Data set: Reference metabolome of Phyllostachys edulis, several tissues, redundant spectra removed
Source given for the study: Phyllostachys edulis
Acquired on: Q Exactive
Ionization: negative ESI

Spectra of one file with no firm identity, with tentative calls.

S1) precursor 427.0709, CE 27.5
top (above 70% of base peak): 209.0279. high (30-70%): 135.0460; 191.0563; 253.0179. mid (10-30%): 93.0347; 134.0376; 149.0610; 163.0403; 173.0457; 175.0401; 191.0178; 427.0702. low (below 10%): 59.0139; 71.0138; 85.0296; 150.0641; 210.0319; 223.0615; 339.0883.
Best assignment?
Ion C18H19O10S-, likely [M-H]- of C18H20O10S; structure open. Estimated probability 0.89.
Fragment ions: m/z 59.0139 C2H3O2-; m/z 71.0138 C3H3O2-; m/z 85.0296 C4H5O2-; m/z 93.0347 C6H5O-; m/z 134.0376 C8H6O2-•; m/z 135.0460 C8H7O2-; m/z 149.0610 C9H9O2-; m/z 163.0403 C9H7O3-; m/z 173.0457 C7H9O5-; m/z 175.0401 C10H7O3-; m/z 191.0178 C10H7O2S-; m/z 191.0563 C7H11O6-; m/z 209.0279 C10H9O3S-; m/z 223.0615 C11H11O5-; m/z 253.0179 C11H9O5S-; m/z 427.0702 C18H19O10S- precursor

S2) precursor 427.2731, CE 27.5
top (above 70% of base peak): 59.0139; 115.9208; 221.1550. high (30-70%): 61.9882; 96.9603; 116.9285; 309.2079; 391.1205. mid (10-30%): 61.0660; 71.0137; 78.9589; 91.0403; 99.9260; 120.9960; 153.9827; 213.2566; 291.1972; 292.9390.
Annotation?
Low-mass fragments fit 91.0403 C3H7O3-, 71.0137 C3H3O2-, 61.0660 C3H9O-, 59.0139 C2H3O2-.

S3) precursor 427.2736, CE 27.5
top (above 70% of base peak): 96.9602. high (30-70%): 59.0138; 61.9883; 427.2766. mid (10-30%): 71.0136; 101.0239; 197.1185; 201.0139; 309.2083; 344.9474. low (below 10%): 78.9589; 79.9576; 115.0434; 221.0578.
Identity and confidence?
Low-mass fragments fit 71.0136 C3H3O2-, 59.0138 C2H3O2-.

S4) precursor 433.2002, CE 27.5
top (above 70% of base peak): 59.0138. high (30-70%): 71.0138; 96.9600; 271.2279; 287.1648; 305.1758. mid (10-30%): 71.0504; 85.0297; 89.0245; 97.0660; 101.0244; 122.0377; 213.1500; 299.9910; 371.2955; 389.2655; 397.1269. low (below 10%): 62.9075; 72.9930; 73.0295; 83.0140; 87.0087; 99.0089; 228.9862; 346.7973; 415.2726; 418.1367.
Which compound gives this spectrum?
Low-mass fragments fit 101.0244 C4H5O3-, 99.0089 C4H3O3-, 97.0660 C6H9O-, 89.0245 C3H5O3-, 87.0087 C3H3O3-, 85.0297 C4H5O2-, 83.0140 C4H3O2-, 73.0295 C3H5O2-, 72.9930 C2HO3-, 71.0504 C4H7O-, 71.0138 C3H3O2-, 59.0138 C2H3O2-.

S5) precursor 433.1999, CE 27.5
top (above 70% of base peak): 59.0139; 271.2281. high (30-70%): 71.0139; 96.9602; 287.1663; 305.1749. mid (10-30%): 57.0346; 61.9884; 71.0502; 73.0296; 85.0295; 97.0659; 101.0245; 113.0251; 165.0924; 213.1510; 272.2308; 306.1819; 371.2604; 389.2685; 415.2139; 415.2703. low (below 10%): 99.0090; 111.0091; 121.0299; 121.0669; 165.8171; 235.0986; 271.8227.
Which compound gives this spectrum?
Low-mass fragments fit 165.0924 C10H13O2-, 113.0251 C5H5O3-, 111.0091 C5H3O3-, 101.0245 C4H5O3-, 99.0090 C4H3O3-, 97.0659 C6H9O-, 85.0295 C4H5O2-, 73.0296 C3H5O2-, 71.0502 C4H7O-, 71.0139 C3H3O2-, 59.0139 C2H3O2-, 57.0346 C3H5O-.

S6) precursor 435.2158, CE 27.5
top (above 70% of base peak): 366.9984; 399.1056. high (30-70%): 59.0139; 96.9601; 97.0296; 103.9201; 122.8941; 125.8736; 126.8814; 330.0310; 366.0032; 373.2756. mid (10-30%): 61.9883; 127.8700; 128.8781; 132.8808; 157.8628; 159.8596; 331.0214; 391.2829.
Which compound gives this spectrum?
Low-mass fragments fit 97.0296 C5H5O2-, 59.0139 C2H3O2-.

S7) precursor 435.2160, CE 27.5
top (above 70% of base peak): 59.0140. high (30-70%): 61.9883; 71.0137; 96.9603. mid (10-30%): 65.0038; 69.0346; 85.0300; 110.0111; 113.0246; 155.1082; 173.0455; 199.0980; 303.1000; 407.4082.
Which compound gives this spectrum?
Tentative formulas, best first: C19H35N2O7S- 0.13. Low-mass fragments fit 155.1082 C9H15O2-, 113.0246 C5H5O3-, 85.0300 C4H5O2-, 71.0137 C3H3O2-, 69.0346 C4H5O-, 59.0140 C2H3O2-.

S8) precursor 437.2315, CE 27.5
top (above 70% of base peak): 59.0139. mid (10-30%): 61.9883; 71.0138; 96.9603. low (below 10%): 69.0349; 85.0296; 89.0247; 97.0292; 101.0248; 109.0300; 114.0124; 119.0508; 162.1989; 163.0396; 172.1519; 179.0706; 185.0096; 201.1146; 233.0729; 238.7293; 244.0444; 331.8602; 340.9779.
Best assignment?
Low-mass fragments fit 101.0248 C4H5O3-, 97.0292 C5H5O2-, 89.0247 C3H5O3-, 85.0296 C4H5O2-, 71.0138 C3H3O2-, 69.0349 C4H5O-, 59.0139 C2H3O2-.

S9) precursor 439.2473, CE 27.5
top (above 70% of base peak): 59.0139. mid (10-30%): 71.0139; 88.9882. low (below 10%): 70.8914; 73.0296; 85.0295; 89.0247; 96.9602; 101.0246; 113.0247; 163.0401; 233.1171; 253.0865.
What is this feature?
Low-mass fragments fit 113.0247 C5H5O3-, 101.0246 C4H5O3-, 73.0296 C3H5O2-, 71.0139 C3H3O2-, 59.0139 C2H3O2-.

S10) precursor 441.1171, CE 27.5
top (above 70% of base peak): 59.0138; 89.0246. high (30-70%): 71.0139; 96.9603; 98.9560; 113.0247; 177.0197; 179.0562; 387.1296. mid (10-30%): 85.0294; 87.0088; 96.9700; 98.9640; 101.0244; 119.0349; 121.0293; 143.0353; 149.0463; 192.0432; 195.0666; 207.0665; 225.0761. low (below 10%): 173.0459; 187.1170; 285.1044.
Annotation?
Low-mass fragments fit 173.0459 C7H9O5-, 149.0463 C5H9O5-, 143.0353 C6H7O4-, 121.0293 C7H5O2-, 119.0349 C4H7O4-, 113.0247 C5H5O3-, 101.0244 C4H5O3-, 89.0246 C3H5O3-, 87.0088 C3H3O3-, 85.0294 C4H5O2-, 71.0139 C3H3O2-, 59.0138 C2H3O2-.

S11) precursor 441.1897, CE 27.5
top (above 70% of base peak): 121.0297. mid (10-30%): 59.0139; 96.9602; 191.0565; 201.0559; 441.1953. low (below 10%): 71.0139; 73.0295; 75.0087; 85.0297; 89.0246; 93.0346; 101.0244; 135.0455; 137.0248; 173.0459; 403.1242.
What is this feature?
Tentative formulas, best first: C18H34O10P- 0.82. Assuming C18H34O10P-: main product ions: 201.0559 C12H9O3-, 191.0565 C7H11O6-, 173.0459 C7H9O5-, 137.0248 C7H5O3-, 135.0455 C8H7O2-, 121.0297 C7H5O2-, 101.0244 C4H5O3-, 93.0346 C6H5O-, 89.0246 C3H5O3-, 85.0297 C4H5O2-, 75.0087 C2H3O3-, 73.0295 C3H5O2-, 71.0139 C3H3O2-, 59.0139 C2H3O2-.

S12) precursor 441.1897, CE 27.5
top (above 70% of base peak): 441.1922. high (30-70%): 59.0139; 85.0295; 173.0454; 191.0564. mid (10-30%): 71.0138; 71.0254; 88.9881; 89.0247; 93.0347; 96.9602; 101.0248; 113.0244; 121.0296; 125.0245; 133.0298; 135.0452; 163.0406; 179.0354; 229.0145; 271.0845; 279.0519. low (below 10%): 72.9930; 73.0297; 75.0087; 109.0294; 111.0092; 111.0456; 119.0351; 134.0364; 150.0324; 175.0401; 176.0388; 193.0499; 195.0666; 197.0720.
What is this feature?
Tentative formulas, best first: C18H34O10P- 0.73. Assuming C18H34O10P-: fragments: 195.0666 C10H11O4-, 191.0564 C7H11O6-, 179.0354 C9H7O4-, 175.0401 C10H7O3-, 173.0454 C7H9O5-, 163.0406 C9H7O3-, 135.0452 C8H7O2-, 133.0298 C8H5O2-, 125.0245 C6H5O3-, 121.0296 C7H5O2-, 119.0351 C4H7O4-, 113.0244 C5H5O3-, 111.0456 C6H7O2-, 111.0092 C5H3O3-, 109.0294 C6H5O2-, 101.0248 C4H5O3-, 93.0347 C6H5O-, 89.0247 C3H5O3-, 88.9881 C2HO4-, 85.0295 C4H5O2-, 75.0087 C2H3O3-, 73.0297 C3H5O2-, 72.9930 C2HO3-, 71.0138 C3H3O2-, 59.0139 C2H3O2-.

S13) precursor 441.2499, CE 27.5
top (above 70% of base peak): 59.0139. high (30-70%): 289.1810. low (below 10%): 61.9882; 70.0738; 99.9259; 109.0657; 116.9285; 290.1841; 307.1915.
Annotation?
Ion formula probably C23H37O8-. Estimated probability 0.78.
Fragment ions: m/z 59.0139 C2H3O2-; m/z 109.0657 C7H9O-; m/z 289.1810 C18H25O3-; m/z 307.1915 C18H27O4-

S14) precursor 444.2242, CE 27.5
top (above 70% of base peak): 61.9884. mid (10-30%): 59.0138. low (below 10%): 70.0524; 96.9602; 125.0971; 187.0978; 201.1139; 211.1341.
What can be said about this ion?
Tentative formulas, best first: C21H34NO9- 0.90. Assuming C21H34NO9-: main product ions: 211.1341 C12H19O3-, 201.1139 C10H17O4-, 187.0978 C9H15O4-, 125.0971 C8H13O-, 59.0138 C2H3O2-.

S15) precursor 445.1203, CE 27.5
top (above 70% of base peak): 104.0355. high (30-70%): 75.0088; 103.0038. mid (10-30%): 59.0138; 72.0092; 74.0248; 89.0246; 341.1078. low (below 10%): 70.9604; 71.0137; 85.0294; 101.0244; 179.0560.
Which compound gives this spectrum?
Low-mass fragments fit 104.0355 C3H6NO3-, 103.0038 C3H3O4-, 89.0246 C3H5O3-, 75.0088 C2H3O3-, 74.0248 C2H4NO2-, 72.0092 C2H2NO2-, 71.0137 C3H3O2-, 59.0138 C2H3O2-.

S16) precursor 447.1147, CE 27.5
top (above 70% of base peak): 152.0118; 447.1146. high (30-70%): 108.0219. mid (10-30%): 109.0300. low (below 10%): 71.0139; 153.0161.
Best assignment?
Tentatively O=C(O)c1cc(OC2OC(CO)C(O)C(O)C2OC2OCC(O)(CO)C2O)ccc1O or a related isomer (C18H24O13, [M-H]-). Likely class: Organooxygen compounds. Estimated probability 0.64.
Chance of each structure for C18H24O13 [M-H]-: 0.64 O=C(O)c1cc(OC2OC(CO)C(O)C(O)C2OC2OCC(O)(CO)C2O)ccc1O; 0.36 not listed
Fragment ions: m/z 71.0139 C3H3O2-; m/z 108.0219 C6H4O2-•; m/z 109.0300 C6H5O2-; m/z 152.0118 C7H4O4-•; m/z 447.1146 C18H23O13- precursor
